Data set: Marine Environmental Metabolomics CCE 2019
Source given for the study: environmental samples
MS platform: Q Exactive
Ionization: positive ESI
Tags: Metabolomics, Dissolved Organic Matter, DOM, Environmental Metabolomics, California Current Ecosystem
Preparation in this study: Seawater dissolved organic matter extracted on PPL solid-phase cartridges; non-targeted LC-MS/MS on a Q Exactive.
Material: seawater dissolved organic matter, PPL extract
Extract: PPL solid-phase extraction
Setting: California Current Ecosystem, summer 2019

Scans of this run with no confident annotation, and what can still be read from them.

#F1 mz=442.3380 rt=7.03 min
83.0496 5 = C5H7O+
95.0498 5 = C6H7O+
95.0861 5 = C7H11+
97.0653 5 = C6H9O+
105.0704 5 = C8H9+
107.0859 6 = C8H11+
109.0651 5 = C7H9O+
115.0759 9 = C6H11O2+
117.0913 100 = C6H13O2+
135.0812 6 = C9H11O+
145.1013 5
147.0807 5 = C10H11O+
149.0961 5 = C10H13O+
161.0960 5
175.1331 36 = C9H19O3+
233.1745 14
251.1861 5 = C12H27O5+
255.1398 5
329.1383 6
333.1700 5
343.1537 5
343.1879 5
347.1502 6
347.1811 5
361.1638 5
361.2037 7
365.1597 5
375.1391 5
379.1725 7
389.1517 7
389.2023 8
393.1515 5
407.1631 11
407.2079 8
425.1761 6
425.3101 10
-> [M+NH4]+ of C21H44O8; probably PPG (7), CC(O)COC(C)COC(C)COC(C)COC(C)COC(C)COC(C)CO or a near isomer. Class: Organooxygen compounds. This scan alone may not settle the call.
Candidates for C21H44O8 [M+NH4]+, with the chance of each: PPG (7), CC(O)COC(C)COC(C)COC(C)COC(C)COC(C)COC(C)CO 15%; something else 85%

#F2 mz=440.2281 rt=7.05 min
81.0705 19 = C6H9+
93.0706 24 = C7H9+
95.0497 22 = C6H7O+
95.0861 21 = C7H11+
107.0860 30 = C8H11+
109.0652 23 = C7H9O+
119.0858 21 = C9H11+
133.1015 27
157.1011 19
159.1165 23 = C12H15+
161.0962 22
173.0961 22 = C12H13O+
177.0916 20 = C11H13O2+
187.1120 19 = C13H15O+
255.1404 19
257.1533 20
281.1544 29 = C19H21O2+
285.1491 21
299.1650 25 = C19H23O3+
313.1808 28 = C20H25O3+
327.1599 35 = C20H23O4+
331.1545 30 = C19H23O5+
341.1757 32 = C21H25O4+ loss of CH9NO4
345.1703 34 = C20H25O5+ loss of C2H9NO3
355.1547 19 = C21H23O5+ loss of CH11NO3
359.1864 60 = C21H27O5+ loss of CH7NO3
369.1704 31 = C22H25O5+ loss of H9NO3
373.1660 28 = C21H25O6+ loss of CH9NO2
377.1559 26
377.1999 40
387.1802 72
391.1792 22
405.1516 37
405.1944 100
423.1609 21
423.2087 47
-> Likely formula C22H30O8 ([M+NH4]+, ion C22H34NO8+).

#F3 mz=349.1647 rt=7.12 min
93.0704 26 = C7H9+
95.0861 29 = C7H11+
105.0703 26 = C8H9+
107.0861 30 = C8H11+
109.0655 29 = C7H9O+
119.0859 29 = C9H11+
121.1013 25
145.1012 34
151.0755 35 = C9H11O2+
157.1012 31
159.1167 31 = C12H15+
161.0959 28
171.1170 37 = C13H15+
173.0962 27 = C12H13O+
173.1329 27 = C13H17+
183.1170 30 = C14H15+
187.1120 36 = C13H15O+
197.1328 28 = C15H17+
201.1276 31 = C14H17O+
215.1074 28 = C14H15O2+
225.1279 32 = C16H17O+
229.1223 29 = C15H17O2+
239.1433 31 = C17H19O+
243.1382 40 = C16H19O2+
257.1539 46 = C17H21O2+ loss of C2H4O4
271.1336 32 = C17H19O3+ loss of C2H6O3
271.1675 26
285.1493 62 = C18H21O3+ loss of CH2O2 + H2O
285.1855 35
289.1449 30 = C17H21O4+ loss of C2H4O2
303.1599 58 = C18H23O4+ loss of CH2O2
313.1440 38 = C19H21O4+ loss of 2 H2O
313.1807 38
331.1545 84 = C19H23O5+ loss of H2O
331.1917 62
349.1646 100 = precursor
-> Likely formula C19H24O6 ([M+H]+, ion C19H25O6+).

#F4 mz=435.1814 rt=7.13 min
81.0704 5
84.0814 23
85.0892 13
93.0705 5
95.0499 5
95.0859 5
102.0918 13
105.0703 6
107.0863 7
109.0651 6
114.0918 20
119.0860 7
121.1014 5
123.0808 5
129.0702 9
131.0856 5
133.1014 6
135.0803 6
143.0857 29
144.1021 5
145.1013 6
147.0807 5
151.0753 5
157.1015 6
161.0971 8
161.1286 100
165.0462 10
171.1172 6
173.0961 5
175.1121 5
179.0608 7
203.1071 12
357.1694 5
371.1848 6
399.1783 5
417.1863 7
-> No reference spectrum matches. Formula candidates: C27H23N4O2+, score 0.51. The first would be C27H22N4O2 as [M+H]+. Assuming C27H23N4O2+: fragment formulas: 203.1071 C13H15O2+, 179.0608 C12H7N2+, 175.1121 C12H15O+, 173.0961 C12H13O+, 171.1172 C13H15+, 151.0753 C9H11O2+, 147.0807 C10H11O+, 143.0857 C11H11+, 135.0803 C9H11O+, 131.0856 C10H11+, 129.0702 C10H9+, 123.0808 C8H11O+, 119.0860 C9H11+, 114.0918 C6H12NO+, 109.0651 C7H9O+, 107.0863 C8H11+, 105.0703 C8H9+, 102.0918 C5H12NO+, 95.0859 C7H11+, 95.0499 C6H7O+, 93.0705 C7H9+, 84.0814 C5H10N+, 81.0704 C6H9+.

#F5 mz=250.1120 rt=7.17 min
134.0462 5 = C5H4N5+
165.0229 3
182.0496 100 = C6H8N5S+ loss of C5H8
194.0496 17 = C7H8N5S+ loss of C4H8
250.1121 57 = precursor
-> [M+H]+ of C11H15N5S; best candidate, uncertain: N-(3-methylbut-2-enyl)-2-methylsulfanyl-7H-purin-6-amine, CSc1nc(NCC=C(C)C)c2[nH]cnc2n1.
Candidates for C11H15N5S [M+H]+, with the chance of each: N-(3-methylbut-2-enyl)-2-methylsulfanyl-7H-purin-6-amine, CSc1nc(NCC=C(C)C)c2[nH]cnc2n1 61%; something else 39%

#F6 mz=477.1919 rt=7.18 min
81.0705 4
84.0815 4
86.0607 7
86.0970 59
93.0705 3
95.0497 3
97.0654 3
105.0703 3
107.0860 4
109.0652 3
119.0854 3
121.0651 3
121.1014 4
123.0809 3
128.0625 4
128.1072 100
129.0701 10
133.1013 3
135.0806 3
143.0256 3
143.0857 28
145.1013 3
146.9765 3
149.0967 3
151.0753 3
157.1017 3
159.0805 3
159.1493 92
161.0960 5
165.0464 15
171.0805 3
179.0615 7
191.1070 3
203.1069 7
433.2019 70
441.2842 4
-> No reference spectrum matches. No formula scored well. Low-mass fragments fit 143.0857 C11H11+, 129.0701 C10H9+, 128.1072 C7H14NO+, 86.0970 C5H12N+, 86.0607 C4H8NO+.

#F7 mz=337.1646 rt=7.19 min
95.0861 24 = C7H11+
97.0288 33 = C5H5O2+
107.0859 28 = C8H11+
109.0651 25 = C7H9O+
119.0859 27 = C9H11+
133.1012 27
135.0806 25 = C9H11O+
145.1013 28
149.0961 25 = C10H13O+
151.0754 44 = C9H11O2+
157.1013 27
159.1168 23 = C12H15+
161.0963 29
171.1168 28 = C13H15+
173.1327 23 = C13H17+
175.1118 28 = C12H15O+
185.1323 26 = C14H17+
189.0913 22 = C12H13O2+
189.1273 28 = C13H17O+
203.1061 23
213.1273 29 = C15H17O+
217.1220 29
227.1430 23 = C16H19O+
231.1374 32
235.1327 100
241.1221 22
245.1537 37 = C16H21O2+ loss of C2H4O4
255.1387 23 = C17H19O2+ loss of CH6O4
259.1331 37 = C16H19O3+ loss of C2H6O3
273.1485 49
277.1438 23 = C16H21O4+ loss of C2H4O2
291.1591 33
301.1433 37
319.1541 58
319.1910 27
337.1640 52 = precursor
-> Ion formula C18H25O6+; adduct and structure open.

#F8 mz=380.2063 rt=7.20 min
95.0860 23 = C7H11+
105.0703 13 = C8H9+
107.0857 17 = C8H11+
110.0968 13
119.0858 14 = C9H11+
123.0806 19 = C8H11O+
131.0856 13 = C10H11+
133.1013 17
141.0911 15 = C8H13O2+
157.1019 12
171.1171 19 = C13H15+
173.0961 13 = C12H13O+
177.0910 18 = C11H13O2+
185.1326 23 = C14H17+
213.1277 29 = C15H17O+
229.1231 13 = C15H17O2+
231.1378 17
239.1431 15 = C17H19O+
241.1227 20
243.1385 13 = C16H19O2+
253.1585 15
257.1528 20
259.1333 22 = C16H19O3+
271.1700 28 = C18H23O2+
281.1550 25 = C19H21O2+ loss of CH9NO4
285.1493 25 = C18H21O3+ loss of C2H9NO3
299.1647 58 = C19H23O3+ loss of CH7NO3
303.1596 19 = C18H23O4+ loss of C2H7NO2
317.1382 22
317.1755 57 = C19H25O4+ loss of CH5NO2
327.1595 50 = C20H23O4+ loss of 2 H2O + NH3
345.1329 19
345.1696 100
363.1425 23
363.1811 91 = C20H27O6+ loss of NH3
380.2077 15 = precursor
-> Likely formula C20H26O6 ([M+NH4]+, ion C20H30NO6+).

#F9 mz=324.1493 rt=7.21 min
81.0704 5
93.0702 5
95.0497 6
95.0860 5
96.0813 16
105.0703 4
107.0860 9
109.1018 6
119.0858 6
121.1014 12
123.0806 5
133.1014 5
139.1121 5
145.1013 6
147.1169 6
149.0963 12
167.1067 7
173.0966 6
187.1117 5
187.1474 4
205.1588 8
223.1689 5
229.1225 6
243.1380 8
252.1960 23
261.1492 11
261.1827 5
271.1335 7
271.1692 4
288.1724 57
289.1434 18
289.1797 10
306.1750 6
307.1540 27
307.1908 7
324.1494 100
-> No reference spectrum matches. No formula scored well. Low-mass fragments fit 149.0963 C10H13O+, 139.1121 C9H15O+, 123.0806 C8H11O+, 119.0858 C9H11+, 109.1018 C8H13+, 107.0860 C8H11+, 105.0703 C8H9+, 96.0813 C6H10N+, 95.0860 C7H11+, 95.0497 C6H7O+, 93.0702 C7H9+, 81.0704 C6H9+.

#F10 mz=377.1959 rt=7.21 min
81.0705 54 = C6H9+
93.0703 25 = C7H9+
95.0496 30 = C6H7O+
105.0704 26 = C8H9+
109.0652 41 = C7H9O+
119.0858 36 = C9H11+
131.0859 26 = C10H11+
133.1011 29
137.0597 57 = C8H9O2+
145.1014 35
147.0805 26 = C10H11O+
157.1013 29
159.1171 29 = C12H15+
161.0961 25
171.1169 26 = C13H15+
173.0960 26 = C12H13O+
175.0756 25 = C11H11O2+
183.1167 25 = C14H15+
187.1117 25 = C13H15O+
197.1325 26 = C15H17+
203.0703 33 = C12H11O3+
205.0859 27 = C12H13O3+
239.1435 24 = C17H19O+
241.1226 25 = C16H17O2+
253.1229 26
285.1490 31 = C18H21O3+ loss of C3H8O3
299.1640 27
313.1432 38
313.1801 36 = C20H25O3+ loss of CH2O2 + H2O
331.1540 47
341.1378 29
341.1751 27 = C21H25O4+ loss of 2 H2O
345.1335 54
359.1483 74
359.1862 41 = C21H27O5+ loss of H2O
377.1960 100 = precursor
-> Likely formula C21H28O6 ([M+H]+, ion C21H29O6+).
Candidates for C21H28O6 [M+H]+, with the chance of each: COC1=C(C)C2CC(=O)OC3CC4C(C)CC(=O)C(O)C4(C)C(C1=O)C32C 10%; CC12OC=C3CCC4C(CC=C5CC(O)C(O)CC54C)C(=O)OC(CO1)C32 5%; something else 85%

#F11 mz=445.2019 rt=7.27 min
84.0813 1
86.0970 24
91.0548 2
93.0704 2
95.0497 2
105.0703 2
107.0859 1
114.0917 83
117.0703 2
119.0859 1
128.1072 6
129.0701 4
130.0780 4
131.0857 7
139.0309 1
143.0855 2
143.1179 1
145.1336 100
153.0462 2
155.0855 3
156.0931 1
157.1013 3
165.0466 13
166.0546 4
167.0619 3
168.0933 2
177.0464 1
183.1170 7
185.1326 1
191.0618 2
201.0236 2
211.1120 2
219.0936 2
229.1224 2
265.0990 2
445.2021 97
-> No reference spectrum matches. No formula scored well. Low-mass fragments fit 145.1336 C7H17N2O+, 131.0857 C10H11+, 128.1072 C7H14NO+, 114.0917 C6H12NO+, 86.0970 C5H12N+.

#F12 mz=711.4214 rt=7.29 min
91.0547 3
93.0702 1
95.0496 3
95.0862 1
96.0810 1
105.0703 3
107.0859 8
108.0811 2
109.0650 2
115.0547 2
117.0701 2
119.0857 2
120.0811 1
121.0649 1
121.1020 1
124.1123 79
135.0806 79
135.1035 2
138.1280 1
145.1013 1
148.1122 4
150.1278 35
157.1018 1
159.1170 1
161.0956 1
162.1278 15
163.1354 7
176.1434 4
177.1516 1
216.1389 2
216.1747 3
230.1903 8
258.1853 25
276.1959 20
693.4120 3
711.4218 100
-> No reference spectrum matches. No formula scored well. Low-mass fragments fit 148.1122 C10H14N+, 135.0806 C9H11O+, 124.1123 C8H14N+, 107.0859 C8H11+.

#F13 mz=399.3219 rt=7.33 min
84.0450 2
91.0548 1
93.0704 2
95.0497 1
95.0860 1
102.0555 4
105.0704 1
107.0859 2
109.0650 2
109.1019 2
116.0710 70 = C5H10NO2+
119.0857 2
121.0653 1
121.1016 1
123.0809 1
131.0858 1
133.1017 1
135.0803 2
143.0860 1
145.1013 1
147.0807 1
149.0964 1
151.0753 2
156.1385 1
157.1017 1
159.0803 1
161.0964 1
171.1171 1
201.1277 1
214.1803 100 = C12H24NO2+
229.1231 1
241.1915 1
318.1779 1
339.3007 9
364.1851 1
399.3218 46 = precursor
-> Tentative composition C22H43N2O4+.

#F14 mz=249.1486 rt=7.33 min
81.0705 8 = C6H9+
83.0498 9 = C5H7O+
93.0704 10 = C7H9+
95.0498 8 = C6H7O+
105.0704 16 = C8H9+
107.0859 13 = C8H11+
119.0858 22 = C9H11+
121.0649 8 = C8H9O+
121.1015 10
131.0856 9 = C10H11+
133.1014 19
135.0806 16 = C9H11O+
137.0963 9 = C9H13O+
143.0857 11 = C11H11+
145.1013 17
147.0806 18 = C10H11O+
147.1170 15 = C11H15+
149.0963 12 = C10H13O+
157.1014 15
159.1172 9 = C12H15+ loss of C3H6O3
161.0962 18
161.1327 19 = C12H17+ loss of C3H4O3
165.0911 12 = C10H13O2+ loss of C5H8O
171.1169 17 = C13H15+ loss of C2H6O3
175.0755 8 = C11H11O2+ loss of C4H10O
175.1121 12 = C12H15O+ loss of C3H6O2
175.1485 9 = C13H19+ loss of C2H2O3
185.1327 16 = C14H17+ loss of CH2O2 + H2O
189.0911 22 = C12H13O2+ loss of C3H8O
189.1275 41 = C13H17O+ loss of C2H4O2
203.1068 17 = C13H15O2+ loss of C2H6O
203.1431 32 = C14H19O+ loss of CH2O2
213.1274 12 = C15H17O+ loss of 2 H2O
231.1019 19
231.1380 43 = C15H19O2+ loss of H2O
249.1484 100 = precursor
-> Likely formula C15H20O3 ([M+H]+, ion C15H21O3+).

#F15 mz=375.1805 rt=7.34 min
81.0705 22 = C6H9+
93.0704 17 = C7H9+
95.0498 16 = C6H7O+
107.0859 22 = C8H11+
109.0653 23 = C7H9O+
109.1016 17 = C8H13+
119.0859 19 = C9H11+
121.1016 17
131.0862 15 = C10H11+
133.1012 17
135.0807 22 = C9H11O+
143.0857 17 = C11H11+
145.1016 23
157.1013 24
159.1171 17 = C12H15+
161.0963 17
171.1170 15 = C13H15+
173.0967 19 = C12H13O+
183.1170 18 = C14H15+
185.1324 17 = C14H17+
195.1172 15 = C15H15+
209.1333 18 = C16H17+
225.1280 15 = C16H17O+
251.1426 20
255.1376 15
269.1537 22 = C18H21O2+
283.1696 21 = C19H23O2+ loss of C2H4O4
297.1486 18
311.1643 30 = C20H23O3+ loss of CH2O2 + H2O
315.1593 19 = C19H23O4+ loss of C2H4O2
329.1751 22 = C20H25O4+ loss of CH2O2
339.1590 22
339.1959 15
357.1696 31
357.2067 28
375.1795 100 = precursor
-> Ion formula C21H27O6+; adduct and structure open.

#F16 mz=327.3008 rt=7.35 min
81.0704 2 = C6H9+
83.0497 2 = C5H7O+
93.0703 2 = C7H9+
95.0497 2 = C6H7O+
95.0860 2 = C7H11+
105.0703 2 = C8H9+
107.0862 3 = C8H11+
109.0654 2 = C7H9O+
109.1016 9 = C8H13+
119.0856 3 = C9H11+
121.0653 2 = C8H9O+
121.1012 2
123.0807 2 = C8H11O+
126.1280 30 = C8H16N+
127.1120 18 = C8H15O+
133.1011 2
135.0805 2 = C9H11O+
142.1592 38 = C9H20N+
143.0856 2 = C11H11+
144.1384 13 = C8H18NO+
145.1013 2
147.1170 2 = C11H15+
161.0965 2
163.0749 2
168.1384 12 = C10H18NO+
171.1170 2 = C13H15+
186.1490 28 = C10H20NO2+
189.0909 2
231.1382 2
232.1056 2
249.1483 2
264.1310 2
292.1259 2
292.1629 2
310.1364 3
327.3007 100 = precursor
-> Tentative composition C19H39N2O2+.
